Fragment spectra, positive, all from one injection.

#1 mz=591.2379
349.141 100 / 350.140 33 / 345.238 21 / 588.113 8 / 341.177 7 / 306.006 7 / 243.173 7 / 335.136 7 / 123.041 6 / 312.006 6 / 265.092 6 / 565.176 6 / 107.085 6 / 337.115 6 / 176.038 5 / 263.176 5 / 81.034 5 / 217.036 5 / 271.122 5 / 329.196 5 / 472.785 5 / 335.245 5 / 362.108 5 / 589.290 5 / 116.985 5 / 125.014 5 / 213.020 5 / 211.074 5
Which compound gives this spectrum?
Low-mass fragments fit 107.085 C8H11+, 81.034 C5H5O+. Formula: undetermined. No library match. RT = 511 s

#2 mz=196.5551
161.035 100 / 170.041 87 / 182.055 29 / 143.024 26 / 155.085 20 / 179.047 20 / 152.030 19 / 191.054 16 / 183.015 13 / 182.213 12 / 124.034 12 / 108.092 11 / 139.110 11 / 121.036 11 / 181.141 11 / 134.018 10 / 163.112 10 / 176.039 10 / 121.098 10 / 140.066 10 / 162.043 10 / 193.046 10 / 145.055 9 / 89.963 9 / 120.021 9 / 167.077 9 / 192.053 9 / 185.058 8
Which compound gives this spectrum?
Formula: undetermined. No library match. RT = 512 s

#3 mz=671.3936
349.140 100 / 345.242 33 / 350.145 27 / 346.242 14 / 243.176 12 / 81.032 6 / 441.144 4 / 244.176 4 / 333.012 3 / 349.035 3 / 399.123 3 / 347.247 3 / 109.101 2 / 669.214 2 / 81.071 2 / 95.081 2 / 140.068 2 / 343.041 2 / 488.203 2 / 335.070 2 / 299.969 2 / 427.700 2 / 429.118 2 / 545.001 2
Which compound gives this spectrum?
[M+H]+ of C38H50N6O5; a weak lead is COc1ccc(C23CCC(CN(C(=O)C4CCC(OC(=O)N5CC(O)C5)CC4)c4nccc(-c5cnn(C(C)C)c5)n4)(CC2)CC3)cc1C or something close to it. A better scan would help confirm this. Estimated probability 0.51. RT = 507 s.
Peak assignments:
  m/z 345.242 C22H33O3+
  m/z 349.140 C18H17N6O2+
  m/z 441.144 C26H21N2O5+

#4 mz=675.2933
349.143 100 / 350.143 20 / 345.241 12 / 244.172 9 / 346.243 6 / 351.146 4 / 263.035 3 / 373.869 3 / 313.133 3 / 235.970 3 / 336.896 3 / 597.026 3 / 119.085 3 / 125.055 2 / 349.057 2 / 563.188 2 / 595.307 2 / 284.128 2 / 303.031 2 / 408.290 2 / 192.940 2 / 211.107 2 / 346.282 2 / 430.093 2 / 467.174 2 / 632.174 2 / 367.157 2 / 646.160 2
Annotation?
Tentative composition C40H44NaO8+. Estimated probability 0.64. RT = 511 s.
Peak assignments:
  m/z 349.143 C22H21O4+

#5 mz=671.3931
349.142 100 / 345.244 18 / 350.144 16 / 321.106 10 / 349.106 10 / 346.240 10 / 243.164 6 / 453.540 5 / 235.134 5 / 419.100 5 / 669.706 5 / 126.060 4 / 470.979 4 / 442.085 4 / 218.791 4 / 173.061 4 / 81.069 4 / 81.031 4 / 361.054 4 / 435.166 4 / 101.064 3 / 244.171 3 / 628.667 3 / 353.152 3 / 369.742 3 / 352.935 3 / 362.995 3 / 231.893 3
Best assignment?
[M+H]+ of C38H50N6O5; a weak lead is COc1ccc(C23CCC(CN(C(=O)C4CCC(OC(=O)N5CC(O)C5)CC4)c4nccc(-c5cnn(C(C)C)c5)n4)(CC2)CC3)cc1C or something close to it. A better scan would help confirm this. Estimated probability 0.51. RT = 504 s.
Peak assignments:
  m/z 321.106 C13H15N5O5+•
  m/z 345.244 C22H33O3+

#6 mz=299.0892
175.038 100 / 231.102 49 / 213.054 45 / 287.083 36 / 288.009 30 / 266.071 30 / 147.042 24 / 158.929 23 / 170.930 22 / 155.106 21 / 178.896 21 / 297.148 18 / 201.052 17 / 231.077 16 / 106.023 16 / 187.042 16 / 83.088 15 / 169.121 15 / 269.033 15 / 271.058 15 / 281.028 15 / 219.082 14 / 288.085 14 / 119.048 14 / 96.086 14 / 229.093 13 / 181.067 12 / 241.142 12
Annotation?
Tentative composition C15H16NaO5+. Some main peaks are unassigned, so the spectrum may be mixed. RT = 507 s

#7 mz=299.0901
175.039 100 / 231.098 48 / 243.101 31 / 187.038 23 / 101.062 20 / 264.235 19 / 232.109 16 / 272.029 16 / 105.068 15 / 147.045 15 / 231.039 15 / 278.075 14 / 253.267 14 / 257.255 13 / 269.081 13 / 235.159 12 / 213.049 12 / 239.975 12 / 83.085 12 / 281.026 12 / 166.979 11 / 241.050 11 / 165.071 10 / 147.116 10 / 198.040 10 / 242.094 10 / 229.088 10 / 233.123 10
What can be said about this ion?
Tentative composition C15H16NaO5+. A better scan would help confirm this. RT = 503 s

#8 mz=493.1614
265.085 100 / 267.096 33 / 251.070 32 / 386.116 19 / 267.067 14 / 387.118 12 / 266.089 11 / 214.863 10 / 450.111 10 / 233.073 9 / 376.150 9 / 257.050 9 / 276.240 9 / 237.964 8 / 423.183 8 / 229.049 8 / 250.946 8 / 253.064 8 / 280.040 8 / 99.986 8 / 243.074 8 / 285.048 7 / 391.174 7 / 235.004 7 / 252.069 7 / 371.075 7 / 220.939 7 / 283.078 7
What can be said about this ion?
C29H26NaO6+; most likely C29H26O6 as [M+Na]+. No structure assigned. A better scan would help confirm this. Estimated probability 0.77. RT = 509 s.
Peak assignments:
  m/z 229.049 C13H9O4+
  m/z 251.070 C16H11O3+
  m/z 386.116 C24H18O5+•
  m/z 387.118 C22H20NaO5+

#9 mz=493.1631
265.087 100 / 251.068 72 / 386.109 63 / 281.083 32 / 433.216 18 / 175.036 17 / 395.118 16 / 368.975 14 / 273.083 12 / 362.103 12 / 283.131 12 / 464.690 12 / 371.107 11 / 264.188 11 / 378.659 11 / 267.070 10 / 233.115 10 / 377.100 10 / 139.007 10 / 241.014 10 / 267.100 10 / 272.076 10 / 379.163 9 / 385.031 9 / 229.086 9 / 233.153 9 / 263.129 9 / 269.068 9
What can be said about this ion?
Tentative composition C29H26NaO6+. A better scan would help confirm this. RT = 503 s

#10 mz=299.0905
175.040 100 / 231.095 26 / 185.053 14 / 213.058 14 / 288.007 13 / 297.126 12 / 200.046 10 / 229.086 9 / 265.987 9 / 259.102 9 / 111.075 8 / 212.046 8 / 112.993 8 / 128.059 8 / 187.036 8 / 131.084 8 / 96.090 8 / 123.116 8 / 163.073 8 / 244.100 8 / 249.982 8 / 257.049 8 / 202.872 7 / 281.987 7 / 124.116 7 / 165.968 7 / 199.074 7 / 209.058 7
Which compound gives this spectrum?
Tentative composition C15H16NaO5+. A better scan would help confirm this. Estimated probability 0.73. RT = 506 s.
Peak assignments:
  m/z 163.073 C8H12NaO2+
  m/z 175.040 C10H7O3+
  m/z 187.036 C9H8NaO3+
  m/z 199.074 C13H11O2+
  m/z 200.046 C12H8O3+•
  m/z 209.058 C12H10NaO2+
  m/z 229.086 C14H13O3+

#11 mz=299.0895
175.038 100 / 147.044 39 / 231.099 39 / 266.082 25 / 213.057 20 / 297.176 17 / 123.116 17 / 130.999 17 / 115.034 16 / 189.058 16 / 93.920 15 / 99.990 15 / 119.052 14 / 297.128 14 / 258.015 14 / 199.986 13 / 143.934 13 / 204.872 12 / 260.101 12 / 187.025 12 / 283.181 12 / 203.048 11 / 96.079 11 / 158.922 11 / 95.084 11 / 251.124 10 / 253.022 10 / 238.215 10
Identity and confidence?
Tentative composition C15H16NaO5+. RT = 509 s

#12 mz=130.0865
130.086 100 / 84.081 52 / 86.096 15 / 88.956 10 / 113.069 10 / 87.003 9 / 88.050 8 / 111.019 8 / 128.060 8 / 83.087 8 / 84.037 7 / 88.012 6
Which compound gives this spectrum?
C6H12NO2+; most likely C6H11NO2 as [M+H]+. No structure assigned. RT = 506 s

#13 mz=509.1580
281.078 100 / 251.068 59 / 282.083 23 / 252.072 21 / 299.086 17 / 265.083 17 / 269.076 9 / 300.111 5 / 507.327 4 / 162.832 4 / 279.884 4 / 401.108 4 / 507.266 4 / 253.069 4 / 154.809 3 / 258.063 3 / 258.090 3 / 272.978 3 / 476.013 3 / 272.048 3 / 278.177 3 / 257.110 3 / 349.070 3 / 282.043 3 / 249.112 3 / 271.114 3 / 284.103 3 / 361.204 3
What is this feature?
C29H26NaO7+; most likely C29H26O7 as [M+Na]+. No structure assigned. A better scan would help confirm this. Estimated probability 0.82. RT = 515 s.
Peak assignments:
  m/z 251.068 C14H12NaO3+
  m/z 265.083 C15H14NaO3+
  m/z 281.078 C15H14NaO4+

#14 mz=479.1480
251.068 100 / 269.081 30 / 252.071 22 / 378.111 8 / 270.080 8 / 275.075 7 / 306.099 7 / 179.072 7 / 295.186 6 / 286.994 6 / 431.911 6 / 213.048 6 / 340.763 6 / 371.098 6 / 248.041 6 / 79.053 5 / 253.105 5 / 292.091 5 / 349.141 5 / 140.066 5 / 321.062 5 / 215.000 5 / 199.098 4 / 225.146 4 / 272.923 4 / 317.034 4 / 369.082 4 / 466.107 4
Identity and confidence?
Tentative composition C28H24NaO6+. A better scan would help confirm this. Estimated probability 0.74. RT = 515 s.
Peak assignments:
  m/z 79.053 C6H7+
  m/z 251.068 C14H12NaO3+
  m/z 269.081 C16H13O4+

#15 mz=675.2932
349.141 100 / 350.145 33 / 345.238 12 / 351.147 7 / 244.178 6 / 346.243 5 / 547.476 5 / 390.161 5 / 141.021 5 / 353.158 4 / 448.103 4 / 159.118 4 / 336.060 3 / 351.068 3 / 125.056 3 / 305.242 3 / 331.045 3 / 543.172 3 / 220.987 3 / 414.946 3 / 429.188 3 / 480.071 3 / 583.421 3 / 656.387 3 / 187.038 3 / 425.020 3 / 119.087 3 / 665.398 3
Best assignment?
Tentative composition C40H44NaO8+. Estimated probability 0.64. RT = 516 s.
Peak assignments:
  m/z 349.141 C20H22NaO4+

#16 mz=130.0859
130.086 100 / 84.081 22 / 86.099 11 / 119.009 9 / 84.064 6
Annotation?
C6H12NO2+; most likely C6H11NO2 as [M+H]+. No structure assigned. RT = 505 s

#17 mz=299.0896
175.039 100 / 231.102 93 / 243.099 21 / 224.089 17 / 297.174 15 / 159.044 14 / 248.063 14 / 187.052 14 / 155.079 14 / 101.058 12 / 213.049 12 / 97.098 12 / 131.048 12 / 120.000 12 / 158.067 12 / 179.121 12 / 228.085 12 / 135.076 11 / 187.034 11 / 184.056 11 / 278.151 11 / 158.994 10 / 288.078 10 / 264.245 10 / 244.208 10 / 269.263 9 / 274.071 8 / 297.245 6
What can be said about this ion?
Tentative composition C15H16NaO5+. Estimated probability 0.74. RT = 508 s.
Peak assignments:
  m/z 131.048 C7H8NaO+
  m/z 159.044 C10H7O2+
  m/z 175.039 C10H7O3+
  m/z 231.102 C14H15O3+
  m/z 243.099 C13H16NaO3+

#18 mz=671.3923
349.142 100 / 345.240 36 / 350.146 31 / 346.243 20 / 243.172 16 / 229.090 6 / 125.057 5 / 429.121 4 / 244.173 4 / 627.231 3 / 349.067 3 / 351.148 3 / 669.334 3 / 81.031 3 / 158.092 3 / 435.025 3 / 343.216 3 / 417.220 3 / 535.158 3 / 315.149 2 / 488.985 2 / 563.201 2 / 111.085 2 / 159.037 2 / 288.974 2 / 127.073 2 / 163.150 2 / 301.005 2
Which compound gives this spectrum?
[M+H]+ of C38H50N6O5; a weak lead is COc1ccc(C23CCC(CN(C(=O)C4CCC(OC(=O)N5CC(O)C5)CC4)c4nccc(-c5cnn(C(C)C)c5)n4)(CC2)CC3)cc1C or something close to it. A better scan would help confirm this. Estimated probability 0.51. RT = 503 s.
Peak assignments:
  m/z 243.172 C15H21N3+•
  m/z 346.243 C15H32N5O4+
  m/z 429.121 C23H17N4O5+

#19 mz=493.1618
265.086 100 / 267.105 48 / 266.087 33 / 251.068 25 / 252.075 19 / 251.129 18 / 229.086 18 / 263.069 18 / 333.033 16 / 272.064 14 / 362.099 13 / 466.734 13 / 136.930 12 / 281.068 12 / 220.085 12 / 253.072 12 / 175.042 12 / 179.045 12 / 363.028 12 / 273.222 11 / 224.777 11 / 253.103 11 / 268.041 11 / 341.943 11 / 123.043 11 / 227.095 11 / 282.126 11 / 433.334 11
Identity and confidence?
Tentative composition C29H26NaO6+. A better scan would help confirm this. RT = 508 s

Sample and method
Mass spectrometer: maXis 4G
Study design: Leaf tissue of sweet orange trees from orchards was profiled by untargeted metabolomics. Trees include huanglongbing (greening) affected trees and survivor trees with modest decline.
This injection: run type: blank; method: maXis 4G LC-MS
Title: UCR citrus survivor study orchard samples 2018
